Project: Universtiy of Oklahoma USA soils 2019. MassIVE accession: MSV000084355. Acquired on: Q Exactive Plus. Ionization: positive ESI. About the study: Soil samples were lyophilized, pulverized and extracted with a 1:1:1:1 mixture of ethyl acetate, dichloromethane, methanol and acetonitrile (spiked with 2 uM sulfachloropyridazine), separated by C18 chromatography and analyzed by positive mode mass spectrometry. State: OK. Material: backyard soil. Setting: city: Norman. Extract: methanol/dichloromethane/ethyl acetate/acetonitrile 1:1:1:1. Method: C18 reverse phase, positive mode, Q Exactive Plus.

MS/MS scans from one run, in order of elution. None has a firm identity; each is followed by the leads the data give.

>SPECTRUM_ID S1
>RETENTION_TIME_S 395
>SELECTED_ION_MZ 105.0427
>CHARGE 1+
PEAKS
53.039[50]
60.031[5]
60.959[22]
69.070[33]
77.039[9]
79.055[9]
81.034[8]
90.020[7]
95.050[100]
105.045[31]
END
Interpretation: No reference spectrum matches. No formula scored well. By mass alone: 53.039 C4H5+.

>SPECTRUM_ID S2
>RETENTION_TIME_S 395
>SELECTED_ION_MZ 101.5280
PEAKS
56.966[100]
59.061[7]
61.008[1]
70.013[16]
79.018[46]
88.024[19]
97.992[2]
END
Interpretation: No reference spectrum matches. No formula scored well.

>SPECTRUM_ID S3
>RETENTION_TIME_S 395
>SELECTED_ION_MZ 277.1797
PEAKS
56.966[5]
57.071[35] C4H9+
84.960[6]
105.070[1]
123.044[2]
131.085[1]
161.096[1]
179.107[24] C11H15O2+
197.012[2]
212.947[4]
219.138[4] C14H19O2+
230.956[2]
235.169[88] C15H23O2+
277.180[100] precursor
END
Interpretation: Tentatively (2,6-ditert-butyl-4-formylphenyl) acetate, CC(=O)Oc1c(C(C)(C)C)cc(C=O)cc1C(C)(C)C or a related isomer (C17H24O3, [M+H]+). Estimated probability 0.50.
Structure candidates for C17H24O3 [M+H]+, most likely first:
38% (2,6-ditert-butyl-4-formylphenyl) acetate, CC(=O)Oc1c(C(C)(C)C)cc(C=O)cc1C(C)(C)C
5% (2,4-ditert-butyl-6-formylphenyl) acetate, CC(=O)Oc1c(C=O)cc(C(C)(C)C)cc1C(C)(C)C
3% (3,6-ditert-butyl-2-formylphenyl) acetate, CC(=O)Oc1c(C(C)(C)C)ccc(C(C)(C)C)c1C=O
3% CC(=O)OC=C1C=C(C(C)(C)C)C(=O)C(C(C)(C)C)=C1
51% other

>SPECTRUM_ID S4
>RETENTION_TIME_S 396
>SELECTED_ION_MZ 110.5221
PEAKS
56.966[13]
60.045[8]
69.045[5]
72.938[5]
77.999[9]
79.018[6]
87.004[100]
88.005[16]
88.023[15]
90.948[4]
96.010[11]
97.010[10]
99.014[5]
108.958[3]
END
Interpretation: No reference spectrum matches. No formula scored well.

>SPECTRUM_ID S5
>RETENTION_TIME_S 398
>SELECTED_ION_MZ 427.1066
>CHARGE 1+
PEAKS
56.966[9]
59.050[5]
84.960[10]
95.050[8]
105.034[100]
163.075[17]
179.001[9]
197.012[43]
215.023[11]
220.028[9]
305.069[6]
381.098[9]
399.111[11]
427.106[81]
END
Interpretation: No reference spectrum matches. Tentative formulas, best first: C22H20ClN2O5+ (86% of fragment height). Losses from the precursor: CO to 399.111. By mass alone: 59.050 C3H7O+.

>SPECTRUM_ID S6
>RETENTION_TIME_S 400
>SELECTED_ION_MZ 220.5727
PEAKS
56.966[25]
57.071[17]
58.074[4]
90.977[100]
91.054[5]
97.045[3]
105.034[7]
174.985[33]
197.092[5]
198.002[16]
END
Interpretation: Likely inorganic or metal-containing ion. Estimated probability 0.80.

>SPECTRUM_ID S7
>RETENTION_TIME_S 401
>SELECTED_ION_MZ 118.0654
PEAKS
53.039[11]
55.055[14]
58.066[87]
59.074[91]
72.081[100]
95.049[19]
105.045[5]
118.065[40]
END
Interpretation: Ion formula C8H8N+; adduct and structure open.

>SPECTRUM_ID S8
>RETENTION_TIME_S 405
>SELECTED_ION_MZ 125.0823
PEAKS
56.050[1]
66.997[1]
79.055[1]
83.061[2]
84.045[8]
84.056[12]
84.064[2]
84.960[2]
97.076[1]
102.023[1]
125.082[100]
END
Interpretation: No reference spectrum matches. No formula scored well. By mass alone: 97.076 C5H9N2+, 84.045 C4H6NO+, 83.061 C4H7N2+, 79.055 C6H7+, 56.050 C3H6N+. Often a marker: 84.045 (glutamate or glutamine fragment); isomers are possible.

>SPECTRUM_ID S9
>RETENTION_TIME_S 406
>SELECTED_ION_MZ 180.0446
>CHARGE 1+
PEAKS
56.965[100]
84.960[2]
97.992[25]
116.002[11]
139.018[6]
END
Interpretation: Likely calcium adduct ion: CaC6H10N3O+. Estimated probability 0.90.

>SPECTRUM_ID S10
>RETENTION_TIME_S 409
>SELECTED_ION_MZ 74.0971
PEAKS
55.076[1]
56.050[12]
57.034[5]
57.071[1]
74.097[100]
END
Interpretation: Ion formula probably C4H12N+.

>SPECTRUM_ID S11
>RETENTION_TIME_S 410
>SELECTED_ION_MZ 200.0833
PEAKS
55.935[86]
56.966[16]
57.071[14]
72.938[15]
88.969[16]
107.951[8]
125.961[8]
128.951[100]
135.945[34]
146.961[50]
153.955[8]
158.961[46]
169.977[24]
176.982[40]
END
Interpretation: Likely inorganic or metal-containing ion. Estimated probability 0.80.

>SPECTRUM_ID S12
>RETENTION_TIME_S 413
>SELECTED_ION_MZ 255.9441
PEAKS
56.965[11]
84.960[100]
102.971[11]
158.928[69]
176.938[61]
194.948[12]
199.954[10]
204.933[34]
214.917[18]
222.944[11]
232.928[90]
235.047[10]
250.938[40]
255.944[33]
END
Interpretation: Likely inorganic or metal-containing ion. Estimated probability 0.80.

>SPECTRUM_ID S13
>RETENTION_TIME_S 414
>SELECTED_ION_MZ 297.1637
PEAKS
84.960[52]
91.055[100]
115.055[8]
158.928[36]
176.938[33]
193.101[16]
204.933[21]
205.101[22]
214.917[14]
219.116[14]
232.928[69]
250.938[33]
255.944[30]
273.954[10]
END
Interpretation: Ion formula C23H21+; adduct and structure open. A better scan would help confirm this. Some main peaks are unassigned, so the spectrum may be mixed.

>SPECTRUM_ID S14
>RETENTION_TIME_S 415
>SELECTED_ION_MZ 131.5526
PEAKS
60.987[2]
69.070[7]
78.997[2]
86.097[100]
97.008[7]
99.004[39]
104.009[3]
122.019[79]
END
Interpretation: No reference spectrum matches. No formula scored well.

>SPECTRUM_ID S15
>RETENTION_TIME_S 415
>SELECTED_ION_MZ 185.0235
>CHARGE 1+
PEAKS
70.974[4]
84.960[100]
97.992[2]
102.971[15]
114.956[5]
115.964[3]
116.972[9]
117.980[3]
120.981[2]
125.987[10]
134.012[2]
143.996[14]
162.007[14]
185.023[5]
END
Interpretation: Likely calcium adduct ion: CaC5H9N2O3+. Estimated probability 0.93.

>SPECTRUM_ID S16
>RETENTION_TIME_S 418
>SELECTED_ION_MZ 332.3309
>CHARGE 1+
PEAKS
58.066[37] C3H8N+
91.055[100] C7H7+
240.268[23] C16H34N+
332.331[97] precursor
END
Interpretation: Likely Benzyl-dimethyl-tetradecylammonium, CCCCCCCCCCCCCC[N+](C)(C)Cc1ccccc1 or a close isomer (C23H42N, [M]+). Estimated probability 0.80.
Structure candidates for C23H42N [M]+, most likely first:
80% Benzyl-dimethyl-tetradecylammonium, CCCCCCCCCCCCCC[N+](C)(C)Cc1ccccc1
20% other

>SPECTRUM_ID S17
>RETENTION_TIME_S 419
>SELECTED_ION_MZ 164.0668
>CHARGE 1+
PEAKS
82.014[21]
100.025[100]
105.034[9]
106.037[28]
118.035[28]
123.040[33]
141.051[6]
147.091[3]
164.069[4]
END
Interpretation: Likely magnesium adduct ion: MgC6H10N3O+. Estimated probability 0.56.

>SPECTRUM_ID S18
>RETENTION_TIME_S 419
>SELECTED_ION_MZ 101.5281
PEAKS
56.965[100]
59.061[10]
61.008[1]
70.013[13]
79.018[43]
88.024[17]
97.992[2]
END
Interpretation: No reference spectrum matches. No formula scored well.

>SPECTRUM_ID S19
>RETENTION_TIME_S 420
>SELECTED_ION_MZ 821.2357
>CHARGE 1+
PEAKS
84.889[2]
91.055[10] C7H7+
148.852[2]
207.246[2]
331.055[4]
453.174[2]
585.153[12]
703.194[36]
821.234[100] precursor
END
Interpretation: Tentatively O=C(Cc1ccccc1)Oc1c(OC(=O)Cc2ccccc2)c(-c2ccc(O)cc2)c(OC(=O)Cc2ccccc2)c(OC(=O)Cc2ccccc2)c1-c1ccc(O)cc1 or a related isomer (C50H38O10, [M+Na]+). Estimated probability 0.50.
Structure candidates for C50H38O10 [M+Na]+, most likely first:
39% O=C(Cc1ccccc1)Oc1c(OC(=O)Cc2ccccc2)c(-c2ccc(O)cc2)c(OC(=O)Cc2ccccc2)c(OC(=O)Cc2ccccc2)c1-c1ccc(O)cc1
3% O=C(Cc1ccccc1)Oc1ccc(-c2c(O)c(OC(=O)Cc3ccccc3)c(-c3ccc(O)cc3)c(OC(=O)Cc3ccccc3)c2OC(=O)Cc2ccccc2)cc1 (in silico)
58% other

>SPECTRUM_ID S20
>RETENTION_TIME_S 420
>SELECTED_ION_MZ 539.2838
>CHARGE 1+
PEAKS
79.055[8] C6H7+
91.055[27] C7H7+
93.070[43] C7H9+
105.070[6] C8H9+
121.101[4] C9H13+
165.091[51] C10H13O2+
183.102[40] C10H15O3+
225.112[60]
228.761[4]
228.794[4]
285.133[23]
450.939[5]
479.253[5]
539.281[100] precursor
END
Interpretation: Likely formula C26H44O10 ([M+Na]+, ion C26H44NaO10+). Estimated probability 0.88.

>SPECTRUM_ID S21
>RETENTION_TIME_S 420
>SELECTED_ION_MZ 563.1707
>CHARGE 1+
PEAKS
91.055[57] C7H7+
147.044[3]
187.039[15] C11H7O3+
199.039[3]
207.081[2]
215.034[29] C12H7O4+
216.041[5]
245.059[3]
263.070[41] C17H11O3+
274.062[3]
281.080[3]
290.057[3]
291.065[47] C18H11O4+
309.075[100] C18H13O5+
END
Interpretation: Likely formula C34H26O8 ([M+H]+, ion C34H27O8+). Likely class: Benzene and substituted derivatives. Estimated probability 0.98.
Structure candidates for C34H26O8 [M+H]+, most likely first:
30% Vialinin A, O=C(Cc1ccccc1)Oc1c(OC(=O)Cc2ccccc2)c(-c2ccc(O)cc2)c(O)c(O)c1-c1ccc(O)cc1
13% Ganbajunin E, O=C(Cc1ccccc1)Oc1c(O)c(-c2ccc(O)cc2)c(OC(=O)Cc2ccccc2)c(O)c1-c1ccc(O)cc1
57% other

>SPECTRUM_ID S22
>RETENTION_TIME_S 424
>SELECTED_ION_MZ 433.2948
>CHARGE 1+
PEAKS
89.060[7]
109.102[2]
120.127[2]
125.921[1]
131.085[20] C10H11+
133.086[6]
143.086[7] C11H11+
159.117[4]
173.132[100] C13H17+
185.132[16] C14H17+
255.211[15] C19H27+
327.231[10] C22H31O2+
349.371[2]
404.851[2]
END
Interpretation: Tentatively CC(C)c1ccc2c(c1)CCC1C(C)(C(=O)OCCOCCOCCO)CCCC21C (C26H40O5, [M+H]+). Likely class: Prenol lipids. Estimated probability 0.69.
Structure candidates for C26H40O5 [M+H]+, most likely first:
69% CC(C)c1ccc2c(c1)CCC1C(C)(C(=O)OCCOCCOCCO)CCCC21C
31% other

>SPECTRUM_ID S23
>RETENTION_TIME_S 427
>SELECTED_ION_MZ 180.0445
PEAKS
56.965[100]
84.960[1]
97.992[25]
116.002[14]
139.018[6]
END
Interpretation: Likely calcium adduct ion: CaC6H10N3O+. Estimated probability 0.90.

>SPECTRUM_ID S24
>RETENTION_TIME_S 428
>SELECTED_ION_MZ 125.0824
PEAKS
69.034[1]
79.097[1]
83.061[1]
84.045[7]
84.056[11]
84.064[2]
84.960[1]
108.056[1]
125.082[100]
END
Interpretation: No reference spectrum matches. No formula scored well. By mass alone: 84.045 C4H6NO+, 83.061 C4H7N2+. Often a marker: 84.045 (glutamate or glutamine fragment); isomers are possible.

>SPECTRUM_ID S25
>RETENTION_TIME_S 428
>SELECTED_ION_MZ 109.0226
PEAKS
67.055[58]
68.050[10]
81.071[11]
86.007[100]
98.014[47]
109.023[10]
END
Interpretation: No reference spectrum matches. No formula scored well.

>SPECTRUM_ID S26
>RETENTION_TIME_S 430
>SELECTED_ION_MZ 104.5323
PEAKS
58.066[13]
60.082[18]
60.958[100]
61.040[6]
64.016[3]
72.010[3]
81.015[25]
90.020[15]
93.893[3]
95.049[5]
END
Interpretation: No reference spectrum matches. No formula scored well.

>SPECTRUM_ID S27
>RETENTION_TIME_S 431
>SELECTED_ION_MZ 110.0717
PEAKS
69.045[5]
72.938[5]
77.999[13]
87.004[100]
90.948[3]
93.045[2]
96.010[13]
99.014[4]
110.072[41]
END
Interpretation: Ion formula probably C5H8N3+. A better scan would help confirm this. Some main peaks are unassigned, so the spectrum may be mixed.

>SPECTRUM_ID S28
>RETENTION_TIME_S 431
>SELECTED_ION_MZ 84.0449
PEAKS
53.937[1]
56.050[17] C3H6N+
84.045[100] precursor
END
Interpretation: Ion formula C4H6NO+; adduct and structure open. A better scan would help confirm this. Estimated probability 0.97.

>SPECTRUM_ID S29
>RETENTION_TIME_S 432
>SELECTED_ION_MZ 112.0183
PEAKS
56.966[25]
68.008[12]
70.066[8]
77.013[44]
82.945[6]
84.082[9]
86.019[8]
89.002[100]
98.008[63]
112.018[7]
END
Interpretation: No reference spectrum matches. No formula scored well.
